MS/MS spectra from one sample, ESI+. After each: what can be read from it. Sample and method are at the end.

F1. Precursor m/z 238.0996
(109.0648 2) C7H9O+
(120.0808 4) C8H10N+
(131.0729 8) C9H9N+•
(139.0308 13) C8H8Cl+ (loss of C5H9NO)
(150.0904 2) C9H12NO+ (loss of C4H5Cl)
(152.1069 5) C9H14NO+ (loss of C4H3Cl)
(166.0419 9) C9H9ClN+ (loss of C4H8O)
(167.0273 3)
(167.0496 15) C9H10ClN+•
(170.1174 3)
(178.0493 2)
(184.0522 2) C9H11ClNO+ (loss of C4H6)
(192.1000 3)
(197.1170 2)
(206.0813 2)
(220.0907 2)
(220.1345 2)
(238.0994 100) C13H17ClNO+ precursor
Annotation: [M+H-H2O]+ of C13H18ClNO2; a weak lead is hydroxybupropion, CC(NC(C)(C)CO)C(=O)c1cccc(Cl)c1 or something close to it. Confidence 0.67. It comes off at 4.7 min.
Ranked candidates for C13H18ClNO2 [M+H-H2O]+: Radafaxine, CC1NC(C)(C)COC1(O)c1cccc(Cl)c1, p=0.25; hydroxybupropion, CC(NC(C)(C)CO)C(=O)c1cccc(Cl)c1, p=0.18; 2-(4-chlorophenyl)-3,5,5-trimethylmorpholin-2-ol, CC1NC(C)(C)COC1(O)c1ccc(Cl)cc1, p=0.03; other, p=0.54

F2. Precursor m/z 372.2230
(86.0965 42)
(89.0598 56) C4H9O2+
(95.0491 26) C6H7O+
(103.0754 100) C5H11O2+
(136.0617 78)
(147.0652 56) C6H11O4+
(191.1276 26) C9H19O4+
(213.0693 39)
(291.1229 37)
(309.1321 33)
(319.1173 40)
(319.1540 33)
(337.1283 68)
(337.1646 28)
(354.1404 36)
(355.1378 37)
(355.2023 25)
(372.2218 63) C15H34NO9+ precursor
Annotation: Tentative composition C15H34NO9+. Confidence 0.75. It comes off at 4.4 min.

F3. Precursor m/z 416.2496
(86.0966 40)
(89.0597 30) C4H9O2+
(95.0493 32) C6H7O+
(97.0650 30) C6H9O+
(99.0441 55) C5H7O2+
(103.0754 100) C5H11O2+
(109.0649 32) C7H9O+
(123.0804 27)
(125.0597 24) C7H9O2+
(131.0703 54) C6H11O3+
(159.1017 25) C8H15O3+
(191.0913 42) C8H15O5+
(191.1277 27) C9H19O4+
(326.1480 25)
(335.1492 31)
(363.1440 38)
(381.1564 60)
(398.1694 39)
Annotation: Ion formula C17H38NO10+; adduct and structure open. A better scan would help confirm this. Confidence 0.92. It comes off at 4.7 min.

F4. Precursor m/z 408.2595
(81.0700 7) C6H9+
(86.0965 12) C5H12N+
(95.0490 2)
(144.1019 6) C7H14NO2+
(199.1803 4)
(236.1493 49) C10H22NO5+
(344.2072 13) C17H30NO6+ (loss of C2H8O2)
(358.2224 24) C18H32NO6+ (loss of CH6O2)
(373.1272 3)
(376.2329 100) C18H34NO7+ (loss of CH4O)
(390.1571 2)
(391.1365 2)
Annotation: Tentative composition C19H38NO8+. Confidence 0.69. It comes off at 4.5 min.

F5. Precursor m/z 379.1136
(255.0771 35) C14H11N2O3+
(257.0919 14) C14H13N2O3+
(258.0758 13) C14H12NO4+
(273.0870 100) C14H13N2O4+
(283.0714 18) C15H11N2O4+ (loss of C2H8O4)
(286.0712 12) C15H12NO5+ (loss of C2H7NO3)
(301.0814 46) C15H13N2O5+ (loss of C2H6O3)
(303.0977 10) C15H15N2O5+ (loss of C2H4O3)
(311.0664 21) C16H11N2O5+ (loss of CH8O3)
(315.1243 9)
(329.0769 12) C16H13N2O6+ (loss of CH6O2)
(330.0607 24) C16H12NO7+ (loss of CH7NO)
(347.0872 49) C16H15N2O7+ (loss of CH4O)
(347.1571 14)
(348.0715 24) C16H14NO8+ (loss of CH5N)
(361.1317 15)
(361.1701 12)
(365.0978 12) C16H17N2O8+ (loss of CH2)
Annotation: Tentative composition C17H19N2O8+. Confidence 0.66. It comes off at 4.4 min.

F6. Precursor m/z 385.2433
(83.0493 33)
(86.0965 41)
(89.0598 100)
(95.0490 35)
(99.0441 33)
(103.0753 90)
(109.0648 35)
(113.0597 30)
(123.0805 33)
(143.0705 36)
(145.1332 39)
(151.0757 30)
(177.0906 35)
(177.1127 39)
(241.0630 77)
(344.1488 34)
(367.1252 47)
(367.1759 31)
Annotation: Fragments with one fitting formula: 151.0757 C9H11O2+, 145.1332 C7H17N2O+, 143.0705 C7H11O3+, 113.0597 C6H9O2+, 109.0648 C7H9O+, 103.0753 C5H11O2+, 99.0441 C5H7O2+, 95.0490 C6H7O+, 89.0598 C4H9O2+, 86.0965 C5H12N+, 83.0493 C5H7O+. Often a marker: 89.0598 (polyethylene glycol unit), 86.0965 (leucine or isoleucine immonium); isomers are possible. It comes off at 4.6 min.

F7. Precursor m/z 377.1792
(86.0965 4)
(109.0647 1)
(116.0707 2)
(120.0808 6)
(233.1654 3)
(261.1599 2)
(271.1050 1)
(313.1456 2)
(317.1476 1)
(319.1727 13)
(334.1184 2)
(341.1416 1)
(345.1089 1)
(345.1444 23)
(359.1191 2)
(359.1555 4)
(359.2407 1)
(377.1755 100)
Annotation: Fragments with one fitting formula: 120.0808 C8H10N+, 116.0707 C5H10NO2+, 109.0647 C7H9O+, 86.0965 C5H12N+. Often a marker: 120.0808 (phenylalanine immonium), 86.0965 (leucine or isoleucine immonium); isomers are possible. It comes off at 4.4 min.

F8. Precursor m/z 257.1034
(159.0918 1)
(171.0788 1)
(186.1025 40) C11H12N3+ (loss of C2HNO2)
(214.0974 24) C12H12N3O+ (loss of HNCO)
(257.1032 100) C13H13N4O2+ precursor
Annotation: [M+H]+ of C13H12N4O2, probably Lumiflavin, Cc1cc2nc3c(O)nc(=O)nc-3n(C)c2cc1C. Class: Pteridines and derivatives. Confidence 0.82. It comes off at 4.5 min.
Ranked candidates for C13H12N4O2 [M+H]+: Lumiflavin, Cc1cc2nc3c(O)nc(=O)nc-3n(C)c2cc1C, p=0.82; other, p=0.18

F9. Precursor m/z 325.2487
(81.0700 10) C6H9+
(83.0493 4) C5H7O+
(84.0809 7) C5H10N+
(85.0648 12) C5H9O+
(95.0490 5) C6H7O+
(99.0441 5) C5H7O2+
(109.0648 13) C7H9O+
(114.0913 92) C6H12NO+
(123.0805 4)
(127.0753 17) C7H11O2+
(131.1178 100) C6H15N2O+
(143.1179 8) C7H15N2O+
(150.0774 76)
(199.1803 15) C11H23N2O+
(257.1859 27) C13H25N2O3+ (loss of C5H8)
(261.1107 4)
(307.1163 6)
(325.2488 81) C18H33N2O3+ precursor
Annotation: Tentative composition C18H33N2O3+. Confidence 0.61. It comes off at 4.4 min.

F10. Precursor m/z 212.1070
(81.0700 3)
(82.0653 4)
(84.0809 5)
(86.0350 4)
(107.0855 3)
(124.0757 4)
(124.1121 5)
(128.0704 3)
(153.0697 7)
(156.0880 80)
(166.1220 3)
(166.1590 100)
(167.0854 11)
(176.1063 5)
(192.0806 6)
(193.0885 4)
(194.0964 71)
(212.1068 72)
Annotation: Likely formula C14H13NO ([M+H]+, ion C14H14NO+). It comes off at 4.6 min.

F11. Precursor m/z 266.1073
(125.1073 3)
(134.0461 3)
(165.0230 2)
(182.0496 100) C6H8N5S+ (loss of C5H8O)
(194.0494 3)
(231.0700 7) C11H11N4S+ (loss of H2O + NH3)
(248.0958 17) C11H14N5S+ (loss of H2O)
(266.1070 63) C11H16N5OS+ precursor
Annotation: [M+H]+ of C11H15N5OS, probably CSc1nc(NCC=C(C)CO)c2[nH]cnc2n1. Class: Imidazopyrimidines. Confidence 0.80. It comes off at 4.8 min.
Ranked candidates for C11H15N5OS [M+H]+: CSc1nc(NCC=C(C)CO)c2[nH]cnc2n1, p=0.80; other, p=0.20

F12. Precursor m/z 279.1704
(86.0965 47) C5H12N+
(93.0699 13) C7H9+
(95.0491 13) C6H7O+
(97.0647 13) C6H9O+
(99.0441 16) C5H7O2+
(109.0648 13) C7H9O+
(120.0807 15) C8H10N+
(145.1011 14)
(173.0959 21) C12H13O+
(187.1112 13) C13H15O+ (loss of C2H8N2O2)
(215.1041 15)
(219.1130 22) C12H15N2O2+ (loss of C3H8O)
(233.1144 20)
(247.1083 32)
(261.0822 15)
(261.1218 27)
(261.1544 21)
(279.1710 100) C15H23N2O3+ precursor
Annotation: Tentative composition C15H23N2O3+. Confidence 0.72. It comes off at 4.5 min.

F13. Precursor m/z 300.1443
(86.0966 30) C5H12N+
(123.0804 21)
(161.0961 21) C11H13O+
(165.0909 23) C10H13O2+
(178.0858 20) C10H12NO2+
(187.1118 18) C13H15O+
(208.0966 60) C11H14NO3+ (loss of C3H8O3)
(229.1224 23)
(232.0969 100) C13H14NO3+ (loss of CH8O3)
(237.1121 16) C13H17O4+ (loss of CH5NO2)
(247.1328 33)
(250.1074 65) C13H16NO4+ (loss of CH6O2)
(259.0148 35)
(265.1072 26) C14H17O5+ (loss of H2O + NH3)
(265.1435 29)
(268.1179 61) C13H18NO5+ (loss of CH4O)
(282.1212 27)
(283.1169 24) C14H19O6+ (loss of NH3)
Annotation: Likely formula C14H21NO6 ([M+H]+, ion C14H22NO6+). Confidence 0.80. It comes off at 4.6 min.

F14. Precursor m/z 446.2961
(86.0965 62)
(89.0599 81) C4H9O2+
(95.0492 35) C6H7O+
(95.0854 26) C7H11+
(99.0442 28) C5H7O2+
(103.0754 100) C5H11O2+
(109.0648 28) C7H9O+
(120.0808 35)
(133.0859 61)
(135.0805 26)
(137.0599 26) C8H9O2+
(147.1016 40) C7H15O3+
(151.0755 29) C9H11O2+
(236.1496 27) C10H22NO5+
(365.1196 28)
(393.1573 30)
(411.1164 30)
(411.1739 28)
Annotation: Tentative composition C19H44NO10+. Confidence 0.66. It comes off at 4.5 min.

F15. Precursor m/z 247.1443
(105.0685 2)
(107.0842 2)
(125.0962 6) C8H13O+
(131.0857 2) C10H11+
(145.1011 2)
(159.0806 2) C11H11O+ (loss of C3H8N2O)
(159.1168 2) C12H15+ (loss of C2H4N2O2)
(161.0965 2) C11H13O+ (loss of C3H6N2O)
(173.0957 2) C12H13O+ (loss of C2H6N2O)
(187.1240 13)
(201.0909 2) C13H13O2+ (loss of CH6N2)
(201.1272 2)
(205.0622 3)
(206.1179 2) C12H16NO2+ (loss of C2H3N)
(229.0976 2)
(229.1344 31) C14H17N2O+ (loss of H2O)
(245.1291 2)
(247.1450 100) C14H19N2O2+ precursor
Annotation: Tentative composition C14H19N2O2+. Confidence 0.79. It comes off at 4.6 min.

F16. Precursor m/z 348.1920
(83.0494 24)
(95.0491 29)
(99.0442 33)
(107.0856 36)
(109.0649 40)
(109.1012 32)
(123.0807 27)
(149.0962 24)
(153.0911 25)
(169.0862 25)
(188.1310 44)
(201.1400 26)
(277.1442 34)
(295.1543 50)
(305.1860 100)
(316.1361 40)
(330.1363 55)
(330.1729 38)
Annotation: Precursor loses HNCO to 305.1860. Fragments with one fitting formula: 169.0862 C9H13O3+, 153.0911 C9H13O2+, 149.0962 C10H13O+, 109.1012 C8H13+, 109.0649 C7H9O+, 107.0856 C8H11+, 99.0442 C5H7O2+, 95.0491 C6H7O+, 83.0494 C5H7O+. It comes off at 4.7 min.

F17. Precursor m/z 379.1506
(180.0291 8) C8H6NO4+
(241.0965 9) C14H13N2O2+
(255.1098 6)
(269.0913 6) C15H13N2O3+
(273.1195 6)
(283.1066 10) C16H15N2O3+ (loss of C2H8O4)
(287.1011 8)
(294.0542 100)
(301.1181 99) C16H17N2O4+ (loss of C2H6O3)
(303.1335 6) C16H19N2O4+ (loss of C2H4O3)
(315.1239 7)
(320.0334 15)
(329.1131 39) C17H17N2O5+ (loss of CH6O2)
(333.1356 6)
(343.1561 6)
(347.1238 69) C17H19N2O6+ (loss of CH4O)
(361.1332 11)
(361.1696 9)
Annotation: Tentative composition C18H23N2O7+. Another ion of the same compound would help confirm this. Confidence 0.78. It comes off at 4.5 min.

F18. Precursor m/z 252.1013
(91.0542 3) C7H7+
(100.0869 15) C4H10N3+
(121.0284 9)
(135.1168 2)
(153.0213 3) C7H6ClN2+ (loss of C4H9N3)
(163.1117 5)
(170.0479 9) C7H9ClN3+ (loss of C4H6N2)
(179.0854 3)
(192.1378 3)
(193.0526 16) C10H10ClN2+ (loss of CH5N3)
(195.0431 43) C8H8ClN4+ (loss of C3H7N)
(206.0975 7)
(224.0737 4)
(234.0751 3)
(234.1111 3)
(234.1852 5)
(235.0751 3) C11H12ClN4+ (loss of NH3)
(252.1023 100) C11H15ClN5+ precursor
Annotation: [M+H]+ of C11H14ClN5, probably Cycloguanil, CC1(C)N=C(N)N=C(N)N1c1ccc(Cl)cc1. Class: Triazines. Confidence 0.71. It comes off at 4.5 min.
Ranked candidates for C11H14ClN5 [M+H]+: Cycloguanil, CC1(C)N=C(N)N=C(N)N1c1ccc(Cl)cc1, p=0.71; 1-(3-chlorophenyl)-6,6-dimethyl-1,3,5-triazine-2,4-diamine, CC1(C)N=C(N)N=C(N)N1c1cccc(Cl)c1, p=0.11; other, p=0.18

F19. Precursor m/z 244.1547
(97.0648 33) C6H9O+
(107.0855 7) C8H11+
(123.0804 3)
(135.0804 17)
(139.0753 10) C8H11O2+
(146.0600 3)
(147.0679 5)
(147.0804 3)
(163.0754 48) C10H11O2+ (loss of C2H11NO2)
(167.0703 100) C9H11O3+ (loss of C3H11NO)
(191.0702 18)
(197.9734 5)
(209.0809 24)
(209.1163 6) C12H17O3+ (loss of H2O + NH3)
(215.9843 10)
(225.9863 4)
(227.0915 61)
(227.1247 6)
Annotation: Likely formula C12H18O4 ([M+NH4]+, ion C12H22NO4+). Confidence 0.85. It comes off at 4.7 min.

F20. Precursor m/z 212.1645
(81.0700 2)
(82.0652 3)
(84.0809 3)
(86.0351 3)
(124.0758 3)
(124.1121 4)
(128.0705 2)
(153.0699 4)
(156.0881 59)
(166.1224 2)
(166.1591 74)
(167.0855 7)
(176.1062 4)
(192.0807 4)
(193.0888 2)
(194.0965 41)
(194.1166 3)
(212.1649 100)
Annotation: Likely formula C12H21NO2 ([M+H]+, ion C12H22NO2+). It comes off at 4.6 min.

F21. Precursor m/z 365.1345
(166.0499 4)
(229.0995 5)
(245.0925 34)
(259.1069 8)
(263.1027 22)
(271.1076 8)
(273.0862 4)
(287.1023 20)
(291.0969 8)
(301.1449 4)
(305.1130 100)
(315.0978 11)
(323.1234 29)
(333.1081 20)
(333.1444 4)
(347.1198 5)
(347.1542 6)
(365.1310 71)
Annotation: Precursor loses CH4O to 333.1081, C2H2O to 323.1234, C2H4O2 to 305.1130. Ranked ion formulas (unconfirmed): C17H21N2O7+ 0.69. The first would be C17H20N2O7 as [M+H]+. Under C17H21N2O7+: main product ions: 333.1081 C16H17N2O6+, 323.1234 C15H19N2O6+, 315.0978 C16H15N2O5+, 305.1130 C15H17N2O5+, 291.0969 C14H15N2O5+, 287.1023 C15H15N2O4+, 273.0862 C14H13N2O4+, 271.1076 C15H15N2O3+, 263.1027 C13H15N2O4+, 259.1069 C14H15N2O3+, 245.0925 C13H13N2O3+, 166.0499 C8H8NO3+. It comes off at 4.4 min.

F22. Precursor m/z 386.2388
(86.0965 29)
(87.0441 21) C4H7O2+
(89.0598 90) C4H9O2+
(103.0754 100) C5H11O2+
(109.1012 28) C8H13+
(117.0910 25) C6H13O2+
(133.0859 27)
(143.0703 86) C7H11O3+
(161.0808 37) C7H13O4+
(191.1277 23) C9H19O4+
(195.1225 31) C8H19O5+
(206.0811 25) C11H12NO3+
(273.1119 27)
(305.1382 38)
(323.1483 24)
(333.1332 45)
(351.1441 71)
(369.1544 29)
Annotation: Tentative composition C16H36NO9+. Confidence 0.82. It comes off at 4.8 min.

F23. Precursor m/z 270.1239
(94.0652 7) C6H8N+
(95.0492 4) C6H7O+
(109.0647 7) C7H9O+
(124.0758 5) C7H10NO+
(131.0603 17) C8H7N2+
(132.0767 10) C4H10N3O2+
(139.1116 4)
(141.0277 4)
(177.0659 10) C9H9N2O2+ (loss of C6H7N)
(193.0857 5)
(195.0915 77) C13H11N2+ (loss of C2H5NO2)
(207.1015 7)
(235.0965 12)
(235.1325 4)
(241.9632 7)
(252.1238 5)
(253.1073 9)
(270.1234 100) C15H16N3O2+ precursor
Annotation: [M+H]+ of C15H15N3O2; best candidate, uncertain: 2-(dianilinomethylideneamino)acetic acid, O=C(O)CN=C(Nc1ccccc1)Nc1ccccc1. Confidence 0.54. It comes off at 4.5 min.
Ranked candidates for C15H15N3O2 [M+H]+: 2-(dianilinomethylideneamino)acetic acid, O=C(O)CN=C(Nc1ccccc1)Nc1ccccc1, p=0.54; other, p=0.46

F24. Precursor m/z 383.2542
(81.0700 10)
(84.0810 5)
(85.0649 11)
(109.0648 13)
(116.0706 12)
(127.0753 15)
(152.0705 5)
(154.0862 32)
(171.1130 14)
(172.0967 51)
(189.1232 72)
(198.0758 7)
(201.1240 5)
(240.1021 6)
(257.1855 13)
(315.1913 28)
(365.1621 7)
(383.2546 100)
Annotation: Precursor loses C5H8 to 315.1913. Ranked ion formulas (unconfirmed): C20H35N2O5+ 0.73. The first would be C20H34N2O5 as [M+H]+. Under C20H35N2O5+: fragments: 315.1913 C15H27N2O5+, 257.1855 C13H25N2O3+, 201.1240 C9H17N2O3+, 198.0758 C9H12NO4+, 189.1232 C8H17N2O3+, 172.0967 C8H14NO3+, 171.1130 C8H15N2O2+, 154.0862 C8H12NO2+, 152.0705 C8H10NO2+, 127.0753 C7H11O2+, 116.0706 C5H10NO2+, 109.0648 C7H9O+, 85.0649 C5H9O+, 84.0810 C5H10N+, 81.0700 C6H9+. It comes off at 4.5 min.

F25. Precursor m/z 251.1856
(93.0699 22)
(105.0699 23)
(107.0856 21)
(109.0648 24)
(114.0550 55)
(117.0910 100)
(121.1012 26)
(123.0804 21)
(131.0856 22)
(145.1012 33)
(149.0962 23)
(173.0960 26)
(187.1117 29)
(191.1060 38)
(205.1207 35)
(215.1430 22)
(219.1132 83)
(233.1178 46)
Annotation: Fragments with one fitting formula: 117.0910 C6H13O2+. It comes off at 4.6 min.

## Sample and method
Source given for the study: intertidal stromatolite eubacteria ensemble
Instrument: Q Exactive
This injection: method: C18 reverse phase, positive ESI, Q Exactive; setting: stromatolite barrage pool; site: S7; material: pool water (dissolved organic matter)
Project: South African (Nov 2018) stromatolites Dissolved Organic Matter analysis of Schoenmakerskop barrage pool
